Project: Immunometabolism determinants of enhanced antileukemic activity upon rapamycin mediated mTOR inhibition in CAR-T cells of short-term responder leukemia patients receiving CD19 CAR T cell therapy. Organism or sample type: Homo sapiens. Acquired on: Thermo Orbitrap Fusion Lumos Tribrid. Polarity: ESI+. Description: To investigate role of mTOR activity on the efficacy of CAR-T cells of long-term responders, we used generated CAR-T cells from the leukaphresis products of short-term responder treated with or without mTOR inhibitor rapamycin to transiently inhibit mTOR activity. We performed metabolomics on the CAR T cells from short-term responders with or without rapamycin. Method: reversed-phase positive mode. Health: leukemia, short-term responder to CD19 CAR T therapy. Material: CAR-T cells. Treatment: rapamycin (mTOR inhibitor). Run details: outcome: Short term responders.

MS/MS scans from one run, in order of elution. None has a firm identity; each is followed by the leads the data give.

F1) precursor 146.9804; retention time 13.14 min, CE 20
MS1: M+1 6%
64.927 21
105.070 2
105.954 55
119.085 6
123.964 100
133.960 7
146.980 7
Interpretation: Reads as inorganic or metal-containing ion. Estimated probability 0.80.

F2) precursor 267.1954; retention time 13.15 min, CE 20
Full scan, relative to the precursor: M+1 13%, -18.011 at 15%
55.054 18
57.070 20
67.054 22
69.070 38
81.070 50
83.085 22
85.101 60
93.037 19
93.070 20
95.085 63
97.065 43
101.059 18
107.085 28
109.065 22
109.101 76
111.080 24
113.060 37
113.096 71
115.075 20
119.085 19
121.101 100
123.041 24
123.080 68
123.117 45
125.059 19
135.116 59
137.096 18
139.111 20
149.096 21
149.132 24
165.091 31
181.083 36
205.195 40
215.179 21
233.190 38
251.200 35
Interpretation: Ion formula probably C16H27O3+. Estimated probability 0.78.
Peak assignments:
205.195 C15H25+ (loss of CH2O3)
165.091 C10H13O2+
149.132 C11H17+
149.096 C10H13O+
139.111 C9H15O+
137.096 C9H13O+
135.116 C10H15+
125.059 C7H9O2+
123.117 C9H15+
123.080 C8H11O+
121.101 C9H13+
119.085 C9H11+
115.075 C6H11O2+
113.096 C7H13O+
113.060 C6H9O2+
111.080 C7H11O+
109.101 C8H13+
109.065 C7H9O+
107.085 C8H11+
101.059 C5H9O2+
97.065 C6H9O+
95.085 C7H11+
93.070 C7H9+
85.101 C6H13+
83.085 C6H11+
81.070 C6H9+
69.070 C5H9+
67.054 C5H7+
57.070 C4H9+
55.054 C4H7+

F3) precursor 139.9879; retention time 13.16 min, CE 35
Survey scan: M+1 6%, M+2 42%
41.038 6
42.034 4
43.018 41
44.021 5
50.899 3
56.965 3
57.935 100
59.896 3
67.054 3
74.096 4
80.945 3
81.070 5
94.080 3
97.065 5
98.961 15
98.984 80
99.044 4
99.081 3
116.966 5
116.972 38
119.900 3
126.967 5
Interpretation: Reads as inorganic or metal-containing ion. A better scan would help confirm this. Estimated probability 0.78.

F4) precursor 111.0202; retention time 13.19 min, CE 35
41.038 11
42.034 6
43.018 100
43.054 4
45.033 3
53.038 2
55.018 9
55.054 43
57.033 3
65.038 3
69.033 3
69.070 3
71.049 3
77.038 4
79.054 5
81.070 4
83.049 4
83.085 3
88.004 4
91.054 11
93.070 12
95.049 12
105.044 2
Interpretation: Low-mass fragments fit 55.018 C3H3O+, 43.018 C2H3O+.

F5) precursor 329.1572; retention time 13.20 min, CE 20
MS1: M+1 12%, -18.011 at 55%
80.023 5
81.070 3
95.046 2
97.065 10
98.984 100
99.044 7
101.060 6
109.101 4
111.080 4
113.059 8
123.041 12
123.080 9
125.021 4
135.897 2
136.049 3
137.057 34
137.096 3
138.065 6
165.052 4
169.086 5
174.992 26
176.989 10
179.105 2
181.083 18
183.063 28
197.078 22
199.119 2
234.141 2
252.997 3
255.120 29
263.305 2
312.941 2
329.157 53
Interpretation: Tentative formulas, best first: C14H26NaO7+ (89% of fragment height). Low-mass fragments fit 123.080 C8H11O+, 113.059 C6H9O2+, 101.060 C5H9O2+, 99.044 C5H7O2+, 97.065 C6H9O+.

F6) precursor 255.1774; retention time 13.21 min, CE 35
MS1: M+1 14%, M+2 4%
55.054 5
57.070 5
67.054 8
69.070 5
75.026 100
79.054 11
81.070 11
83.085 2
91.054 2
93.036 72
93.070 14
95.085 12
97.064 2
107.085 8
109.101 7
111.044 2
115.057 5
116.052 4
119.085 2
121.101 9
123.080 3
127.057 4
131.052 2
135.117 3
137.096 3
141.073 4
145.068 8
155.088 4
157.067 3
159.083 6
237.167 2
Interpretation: Tentative formulas, best first: C15H27OS+ (97% of fragment height). If C15H27OS+: main product ions: 159.083 C8H15OS+, 145.068 C7H13OS+, 141.073 C8H13S+, 127.057 C7H11S+, 121.101 C9H13+, 115.057 C6H11S+, 109.101 C8H13+, 107.085 C8H11+, 95.085 C7H11+, 93.070 C7H9+, 93.036 C3H9OS+, 81.070 C6H9+, 79.054 C6H7+, 75.026 C3H7S+, 69.070 C5H9+, 67.054 C5H7+, 57.070 C4H9+, 55.054 C4H7+.

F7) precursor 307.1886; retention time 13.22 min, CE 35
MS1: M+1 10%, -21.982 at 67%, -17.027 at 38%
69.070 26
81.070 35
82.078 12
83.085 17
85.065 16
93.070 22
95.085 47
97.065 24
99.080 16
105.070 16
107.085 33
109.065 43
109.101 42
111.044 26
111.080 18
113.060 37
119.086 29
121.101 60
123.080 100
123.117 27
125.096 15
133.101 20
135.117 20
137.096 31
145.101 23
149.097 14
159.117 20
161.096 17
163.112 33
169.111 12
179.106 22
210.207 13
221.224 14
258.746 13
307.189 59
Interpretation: Ion formula probably C16H28NaO4+. Another ion of the same compound would help confirm this. Estimated probability 0.56.
Peak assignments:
307.189 C16H28NaO4+ precursor
179.106 C11H15O2+
163.112 C11H15O+
161.096 C11H13O+
159.117 C12H15+
149.097 C10H13O+
145.101 C11H13+
137.096 C9H13O+
135.117 C10H15+
133.101 C10H13+
125.096 C8H13O+
123.117 C9H15+
123.080 C8H11O+
121.101 C9H13+
119.086 C9H11+
113.060 C6H9O2+
111.080 C7H11O+
111.044 C6H7O2+
109.101 C8H13+
109.065 C7H9O+
107.085 C8H11+
105.070 C8H9+
99.080 C6H11O+
97.065 C6H9O+
95.085 C7H11+
93.070 C7H9+
85.065 C5H9O+
83.085 C6H11+
81.070 C6H9+
69.070 C5H9+

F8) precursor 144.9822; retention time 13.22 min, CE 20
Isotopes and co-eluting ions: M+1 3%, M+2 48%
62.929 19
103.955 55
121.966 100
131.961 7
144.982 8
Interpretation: Reads as inorganic or metal-containing ion. Estimated probability 0.80.

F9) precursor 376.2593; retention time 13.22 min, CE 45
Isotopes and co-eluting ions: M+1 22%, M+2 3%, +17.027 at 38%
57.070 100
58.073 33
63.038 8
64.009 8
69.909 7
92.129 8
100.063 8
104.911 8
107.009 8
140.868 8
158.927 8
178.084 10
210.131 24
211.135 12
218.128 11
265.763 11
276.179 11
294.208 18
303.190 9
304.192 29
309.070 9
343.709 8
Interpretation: Ion formula probably C21H34N3O3+. Another ion of the same compound would help confirm this. Estimated probability 0.77.
Peak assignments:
304.192 C21H24N2+•
294.208 C20H26N2+•
218.128 C12H16N3O+
211.135 C15H17N+•
57.070 C4H9+

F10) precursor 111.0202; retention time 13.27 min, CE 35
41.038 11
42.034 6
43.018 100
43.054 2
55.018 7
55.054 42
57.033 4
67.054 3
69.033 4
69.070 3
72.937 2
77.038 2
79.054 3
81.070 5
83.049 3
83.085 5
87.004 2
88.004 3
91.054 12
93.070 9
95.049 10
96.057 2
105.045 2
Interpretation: Low-mass fragments fit 55.018 C3H3O+, 43.018 C2H3O+.

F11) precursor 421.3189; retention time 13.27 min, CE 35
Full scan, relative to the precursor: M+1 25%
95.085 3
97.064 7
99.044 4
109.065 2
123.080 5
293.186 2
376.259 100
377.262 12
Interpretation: Ion formula probably C23H41N4O3+. A better scan would help confirm this. Estimated probability 0.69.
Peak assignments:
376.259 C21H34N3O3+ (loss of C2H7N)
123.080 C8H11O+
97.064 C6H9O+

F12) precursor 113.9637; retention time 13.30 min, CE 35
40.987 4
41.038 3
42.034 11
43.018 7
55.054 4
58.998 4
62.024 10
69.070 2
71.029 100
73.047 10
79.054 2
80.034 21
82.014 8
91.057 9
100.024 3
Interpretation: No confident match or formula.

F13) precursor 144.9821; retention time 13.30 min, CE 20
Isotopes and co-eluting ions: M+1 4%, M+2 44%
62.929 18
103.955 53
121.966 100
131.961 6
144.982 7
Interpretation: Reads as inorganic or metal-containing ion. Estimated probability 0.80.

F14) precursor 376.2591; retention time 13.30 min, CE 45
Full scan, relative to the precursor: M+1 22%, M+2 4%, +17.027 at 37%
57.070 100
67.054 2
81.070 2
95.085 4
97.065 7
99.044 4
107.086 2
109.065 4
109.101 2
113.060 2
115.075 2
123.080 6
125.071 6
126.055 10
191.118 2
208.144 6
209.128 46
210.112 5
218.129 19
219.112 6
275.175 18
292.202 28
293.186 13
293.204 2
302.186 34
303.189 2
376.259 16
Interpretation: Likely CC(C)(C)C(=O)Nc1cc(NC(=O)C(C)(C)C)cc(NC(=O)C(C)(C)C)c1 (C21H33N3O3, [M+H]+). Likely class: Benzene and substituted derivatives. Estimated probability 0.73.
Candidates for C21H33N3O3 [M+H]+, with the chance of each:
CC(C)(C)C(=O)Nc1cc(NC(=O)C(C)(C)C)cc(NC(=O)C(C)(C)C)c1, p=0.73
something else, p=0.27
Peak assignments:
376.259 C21H34N3O3+ precursor
302.186 C17H24N3O2+ (loss of C4H10O)
293.186 C16H25N2O3+ (loss of C5H9N)
292.202 C16H26N3O2+ from *Nc1cc(NC(=O)C(C)(C)C)cc(NC(=O)C(C)(C)C)c1
275.175 C16H23N2O2+ from *c1cc(NC(=O)C(C)(C)C)cc(NC(=O)C(C)(C)C)c1
219.112 C12H15N2O2+
218.129 C12H16N3O+
210.112 C11H16NO3+
209.128 C11H17N2O2+
208.144 C11H18N3O+
126.055 C6H8NO2+
125.071 C6H9N2O+
123.080 C8H11O+
97.065 C6H9O+
57.070 C4H9+ from *C(C)(C)C

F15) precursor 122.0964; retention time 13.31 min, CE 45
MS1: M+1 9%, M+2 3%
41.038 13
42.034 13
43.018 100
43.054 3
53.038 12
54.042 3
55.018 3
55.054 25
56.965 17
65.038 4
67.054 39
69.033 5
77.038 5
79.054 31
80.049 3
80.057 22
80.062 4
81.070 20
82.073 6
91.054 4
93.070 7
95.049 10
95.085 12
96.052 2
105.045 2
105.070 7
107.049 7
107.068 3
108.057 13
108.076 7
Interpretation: Ion formula probably C8H12N+. Estimated probability 0.71.
Peak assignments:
105.070 C8H9+ (loss of NH3)
95.085 C7H11+ (loss of HCN)
93.070 C7H9+ (loss of CH3N)
81.070 C6H9+ (loss of C2H3N)
79.054 C6H7+ (loss of C2H5N)
77.038 C6H5+ (loss of C2H7N)
67.054 C5H7+ (loss of C3H5N)
55.054 C4H7+ (loss of C4H5N)
53.038 C4H5+ (loss of C4H7N)
42.034 C2H4N+ (loss of C6H8)
41.038 C3H5+ (loss of C5H7N)

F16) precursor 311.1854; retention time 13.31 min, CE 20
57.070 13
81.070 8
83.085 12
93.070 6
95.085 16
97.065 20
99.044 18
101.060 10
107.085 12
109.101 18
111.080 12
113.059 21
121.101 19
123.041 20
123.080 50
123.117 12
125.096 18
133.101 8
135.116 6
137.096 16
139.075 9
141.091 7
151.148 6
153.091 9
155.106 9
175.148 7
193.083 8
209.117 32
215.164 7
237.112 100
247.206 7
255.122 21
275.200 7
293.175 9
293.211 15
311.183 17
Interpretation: Ion formula probably C17H27O5+. Estimated probability 0.83. The spectrum may be mixed.
Peak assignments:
311.183 C17H27O5+ precursor
255.122 C13H19O5+ (loss of C4H8)
237.112 C13H17O4+ (loss of C4H10O)
215.164 C12H23O3+ (loss of C5H4O2)
209.117 C12H17O3+
175.148 C13H19+
155.106 C9H15O2+
153.091 C9H13O2+
151.148 C11H19+
141.091 C8H13O2+
139.075 C8H11O2+
137.096 C9H13O+
135.116 C10H15+
133.101 C10H13+
125.096 C8H13O+
123.117 C9H15+
123.080 C8H11O+
121.101 C9H13+
113.059 C6H9O2+
111.080 C7H11O+
109.101 C8H13+
107.085 C8H11+
101.060 C5H9O2+
99.044 C5H7O2+
97.065 C6H9O+
95.085 C7H11+
93.070 C7H9+
83.085 C6H11+
81.070 C6H9+
57.070 C4H9+
